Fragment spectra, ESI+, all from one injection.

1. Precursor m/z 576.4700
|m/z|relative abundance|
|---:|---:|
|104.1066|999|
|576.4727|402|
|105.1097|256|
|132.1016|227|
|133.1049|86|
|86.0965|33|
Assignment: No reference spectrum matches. No formula scored well. Fragments with one fitting formula: 132.1016 C6H14NO2+, 104.1066 C5H14NO+. Possible markers: 104.1066 (choline). Observed at 1205 s.

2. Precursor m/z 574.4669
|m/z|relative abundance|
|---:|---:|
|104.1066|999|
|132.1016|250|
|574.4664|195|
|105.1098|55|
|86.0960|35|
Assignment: Tentatively CCCCCCCCCCCCCCCCCCCCCC(=O)OCC(O)COC(OCC[N+](C)(C)C)C(=O)[O-] or a related isomer (C32H63NO7, [M+H]+). Class: Organonitrogen compounds. (p = 0.53). Observed at 1201 s.
Peak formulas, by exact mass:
  104.1066 = C5H14NO+
  132.1016 = C6H14NO2+
  574.4664 = C32H64NO7+ precursor
Ranked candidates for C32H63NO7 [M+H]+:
  CCCCCCCCCCCCCCCCCCCCCC(=O)OCC(O)COC(OCC[N+](C)(C)C)C(=O)[O-]: 0.53
  not listed: 0.47

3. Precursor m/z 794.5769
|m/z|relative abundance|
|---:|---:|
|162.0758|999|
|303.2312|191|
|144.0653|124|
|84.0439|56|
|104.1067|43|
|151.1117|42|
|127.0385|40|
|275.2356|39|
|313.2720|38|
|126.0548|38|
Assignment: Ion formula probably C45H80NO10+. (p = 0.87). Observed at 1214 s.
Peak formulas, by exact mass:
  84.0439 = C4H6NO+
  104.1067 = C5H14NO+
  127.0385 = C6H7O3+
  144.0653 = C6H10NO3+
  151.1117 = C10H15O+
  162.0758 = C6H12NO4+
  303.2312 = C20H31O2+

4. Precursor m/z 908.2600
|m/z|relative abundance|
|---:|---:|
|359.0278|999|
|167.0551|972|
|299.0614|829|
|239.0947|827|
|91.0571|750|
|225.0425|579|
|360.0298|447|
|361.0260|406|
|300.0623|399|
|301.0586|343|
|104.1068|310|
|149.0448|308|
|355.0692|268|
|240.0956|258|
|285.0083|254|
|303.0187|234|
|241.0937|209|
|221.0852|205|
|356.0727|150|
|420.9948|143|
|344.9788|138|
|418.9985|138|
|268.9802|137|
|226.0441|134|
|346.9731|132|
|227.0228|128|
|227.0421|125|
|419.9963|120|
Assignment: Likely siloxane background ion. (p = 0.95). Observed at 1207 s.

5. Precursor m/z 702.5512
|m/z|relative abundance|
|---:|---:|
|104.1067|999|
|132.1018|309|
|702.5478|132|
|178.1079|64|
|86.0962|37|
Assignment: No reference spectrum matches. No formula scored well. Fragments with one fitting formula: 132.1018 C6H14NO2+, 104.1067 C5H14NO+. Possible markers: 104.1067 (choline). Observed at 1170 s.

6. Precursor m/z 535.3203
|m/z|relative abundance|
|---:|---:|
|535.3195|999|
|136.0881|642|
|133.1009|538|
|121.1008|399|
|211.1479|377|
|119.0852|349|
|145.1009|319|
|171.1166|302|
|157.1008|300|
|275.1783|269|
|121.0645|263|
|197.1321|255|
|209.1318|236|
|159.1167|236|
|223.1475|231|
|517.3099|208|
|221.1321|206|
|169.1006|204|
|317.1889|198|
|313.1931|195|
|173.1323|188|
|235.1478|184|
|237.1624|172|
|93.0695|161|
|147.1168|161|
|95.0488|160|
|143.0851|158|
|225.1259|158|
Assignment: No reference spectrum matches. Ranked ion formulas (unconfirmed): C37H43O3+ (score 0.65, explains 96%); C29H47N2O5S+ (score 0.35, explains 100%). If C37H43O3+: peaks explained: 517.3099 C37H41O2+, 317.1889 C23H25O+, 275.1783 C21H23+, 237.1624 C18H21+, 235.1478 C18H19+, 223.1475 C17H19+, 221.1321 C17H17+, 211.1479 C16H19+, 209.1318 C16H17+, 197.1321 C15H17+, 173.1323 C13H17+, 171.1166 C13H15+, 169.1006 C13H13+, 159.1167 C12H15+, 157.1008 C12H13+, 147.1168 C11H15+, 145.1009 C11H13+, 143.0851 C11H11+, 133.1009 C10H13+, 121.1008 C9H13+, 121.0645 C8H9O+, 119.0852 C9H11+, 95.0488 C6H7O+, 93.0695 C7H9+. Neutral losses: H2O to 517.3099. Observed at 1215 s.

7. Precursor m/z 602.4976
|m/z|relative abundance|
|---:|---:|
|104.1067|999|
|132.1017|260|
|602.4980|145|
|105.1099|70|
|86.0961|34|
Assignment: Tentatively CCCCCCCCCCCCCCCCCCCCCCCC(=O)OCC(O)COC(OCC[N+](C)(C)C)C(=O)[O-] or a related isomer (C34H67NO7, [M+H]+). (p = 0.51). Observed at 1235 s.
Peak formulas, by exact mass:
  104.1067 = C5H14NO+
  132.1017 = C6H14NO2+
  602.4980 = C34H68NO7+ precursor
Ranked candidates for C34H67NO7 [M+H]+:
  CCCCCCCCCCCCCCCCCCCCCCCC(=O)OCC(O)COC(OCC[N+](C)(C)C)C(=O)[O-]: 0.51
  not listed: 0.49

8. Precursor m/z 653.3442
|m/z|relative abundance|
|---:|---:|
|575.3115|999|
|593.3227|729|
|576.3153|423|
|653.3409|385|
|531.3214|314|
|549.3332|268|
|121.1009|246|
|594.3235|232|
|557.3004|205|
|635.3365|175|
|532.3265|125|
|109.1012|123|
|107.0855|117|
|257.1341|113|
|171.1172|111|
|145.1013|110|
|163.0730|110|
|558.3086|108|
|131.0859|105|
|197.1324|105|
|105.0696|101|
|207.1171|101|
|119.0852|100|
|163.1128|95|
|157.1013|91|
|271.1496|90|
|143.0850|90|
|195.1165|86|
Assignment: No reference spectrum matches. No formula scored well. Neutral losses: C2H4O2 to 593.3227. Fragments with one fitting formula: 157.1013 C12H13+, 145.1013 C11H13+, 143.0850 C11H11+, 121.1009 C9H13+, 119.0852 C9H11+, 109.1012 C8H13+, 107.0855 C8H11+, 105.0696 C8H9+. Observed at 1217 s.

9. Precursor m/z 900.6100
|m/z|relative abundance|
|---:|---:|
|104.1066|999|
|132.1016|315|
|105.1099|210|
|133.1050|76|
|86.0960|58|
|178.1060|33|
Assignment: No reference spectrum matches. No formula scored well. Fragments with one fitting formula: 132.1016 C6H14NO2+, 104.1066 C5H14NO+, 86.0960 C5H12N+. Possible markers: 104.1066 (choline). Observed at 1190 s.

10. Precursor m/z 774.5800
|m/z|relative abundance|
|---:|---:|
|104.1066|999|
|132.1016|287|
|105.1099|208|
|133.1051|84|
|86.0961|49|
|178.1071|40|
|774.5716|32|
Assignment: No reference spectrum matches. No formula scored well. Fragments with one fitting formula: 132.1016 C6H14NO2+, 104.1066 C5H14NO+. Possible markers: 104.1066 (choline). Observed at 1233 s.

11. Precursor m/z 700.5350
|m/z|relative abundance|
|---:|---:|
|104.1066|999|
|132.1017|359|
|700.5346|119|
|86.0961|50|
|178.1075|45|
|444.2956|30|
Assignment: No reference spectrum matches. Ranked ion formulas (unconfirmed): C39H74NO9+ (score 0.88, explains 96%). If right, neutral C39H73NO9, [M+H]+. If C39H74NO9+: assigned ions: 178.1075 C7H16NO4+, 132.1017 C6H14NO2+, 104.1066 C5H14NO+, 86.0961 C5H12N+. Observed at 1185 s.

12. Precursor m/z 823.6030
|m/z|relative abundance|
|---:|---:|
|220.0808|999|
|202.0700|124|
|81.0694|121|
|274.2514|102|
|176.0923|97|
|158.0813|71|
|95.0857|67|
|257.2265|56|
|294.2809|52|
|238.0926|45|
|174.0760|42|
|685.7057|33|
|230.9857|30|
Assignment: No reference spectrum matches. No formula scored well. Fragments with one fitting formula: 158.0813 C7H12NO3+, 95.0857 C7H11+, 81.0694 C6H9+. Observed at 1180 s.

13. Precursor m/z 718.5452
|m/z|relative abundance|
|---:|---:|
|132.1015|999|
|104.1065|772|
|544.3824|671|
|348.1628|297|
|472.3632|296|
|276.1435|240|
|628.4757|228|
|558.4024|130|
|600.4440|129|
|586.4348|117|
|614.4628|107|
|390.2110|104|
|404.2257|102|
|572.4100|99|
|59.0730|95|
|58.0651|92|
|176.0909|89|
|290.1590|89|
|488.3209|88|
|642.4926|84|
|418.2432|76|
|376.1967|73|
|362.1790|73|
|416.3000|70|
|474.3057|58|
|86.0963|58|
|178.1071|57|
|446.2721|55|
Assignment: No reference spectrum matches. Ranked ion formulas (unconfirmed): C39H76NO10+ (score 0.69, explains 82%). If C39H76NO10+: assigned ions: 642.4926 C36H68NO8+, 628.4757 C35H66NO8+, 614.4628 C34H64NO8+, 600.4440 C33H62NO8+, 544.3824 C29H54NO8+, 488.3209 C25H46NO8+, 474.3057 C24H44NO8+, 472.3632 C26H50NO6+, 418.2432 C20H36NO8+, 416.3000 C22H42NO6+, 404.2257 C19H34NO8+, 390.2110 C18H32NO8+, 376.1967 C17H30NO8+, 362.1790 C16H28NO8+, 290.1590 C13H24NO6+, 276.1435 C12H22NO6+, 178.1071 C7H16NO4+, 176.0909 C7H14NO4+, 132.1015 C6H14NO2+, 104.1065 C5H14NO+, 86.0963 C5H12N+, 58.0651 C3H8N+. Observed at 1176 s.

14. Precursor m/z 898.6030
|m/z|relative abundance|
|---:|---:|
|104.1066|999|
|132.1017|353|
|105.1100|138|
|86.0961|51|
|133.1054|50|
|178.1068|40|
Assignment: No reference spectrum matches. No formula scored well. Fragments with one fitting formula: 132.1017 C6H14NO2+, 104.1066 C5H14NO+, 86.0961 C5H12N+. Possible markers: 104.1066 (choline). Observed at 1190 s.

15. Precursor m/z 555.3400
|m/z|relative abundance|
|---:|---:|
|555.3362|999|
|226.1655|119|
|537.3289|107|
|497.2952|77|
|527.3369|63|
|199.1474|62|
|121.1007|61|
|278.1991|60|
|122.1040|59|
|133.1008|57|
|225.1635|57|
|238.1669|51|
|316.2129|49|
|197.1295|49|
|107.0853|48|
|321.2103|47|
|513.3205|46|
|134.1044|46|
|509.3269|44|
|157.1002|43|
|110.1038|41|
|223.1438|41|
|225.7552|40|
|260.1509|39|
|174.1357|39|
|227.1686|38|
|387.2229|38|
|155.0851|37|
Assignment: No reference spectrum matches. No formula scored well. Neutral losses: H2O to 537.3289. Fragments with one fitting formula: 155.0851 C12H11+, 133.1008 C10H13+, 121.1007 C9H13+, 107.0853 C8H11+. Observed at 1218 s.

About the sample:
Instrument: LTQ Orbitrap Elite
This injection: run type: blank
Study: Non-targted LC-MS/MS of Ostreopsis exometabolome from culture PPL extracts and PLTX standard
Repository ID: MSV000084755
